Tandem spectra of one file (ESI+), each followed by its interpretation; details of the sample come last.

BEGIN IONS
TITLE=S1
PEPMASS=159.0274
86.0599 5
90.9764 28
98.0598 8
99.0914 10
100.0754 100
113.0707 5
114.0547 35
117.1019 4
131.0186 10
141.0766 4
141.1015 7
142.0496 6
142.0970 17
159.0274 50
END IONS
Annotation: Best ion formula, uncertain: C5H4N4NaO+. Another ion of the same compound would help confirm this. Much of the strong signal is not assigned to this ion. tR 0.4 min.

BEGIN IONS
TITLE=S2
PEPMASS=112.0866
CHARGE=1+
83.0605 3 C4H7N2+ loss of CH3N
84.0444 5
84.0555 3 C3H6N3+ loss of C2H4
84.0636 2
84.0807 5
88.9521 2
89.0016 3
94.0650 2
95.0238 7
95.0602 52 C5H7N2+ loss of NH3
96.0442 9
98.0069 2
107.0006 3
112.0866 100 C5H10N3+ (precursor)
END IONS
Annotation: Likely Histamine, NCCc1c[nH]cn1 (C5H9N3, [M+H]+). tR 0.4 min.
Chance of each structure for C5H9N3 [M+H]+: Histamine, NCCc1c[nH]cn1, p=0.80; other, p=0.20

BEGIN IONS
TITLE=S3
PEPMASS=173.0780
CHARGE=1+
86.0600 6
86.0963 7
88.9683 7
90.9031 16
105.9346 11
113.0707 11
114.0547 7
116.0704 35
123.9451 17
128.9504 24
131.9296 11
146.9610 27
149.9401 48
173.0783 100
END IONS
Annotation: Likely inorganic or metal-containing ion. A better scan would help confirm this. tR 0.4 min.

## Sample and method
Source: Homo sapiens
Acquired on: Q Exactive
Study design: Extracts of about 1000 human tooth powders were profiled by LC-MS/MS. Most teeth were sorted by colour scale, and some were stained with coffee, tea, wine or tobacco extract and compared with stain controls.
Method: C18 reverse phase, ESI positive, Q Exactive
Material: tooth powder
Extract: methanol-water (1:1)
Clinical group: no disease reported
Title: phase2 1000 teeth
Keywords: Teeth, Stains
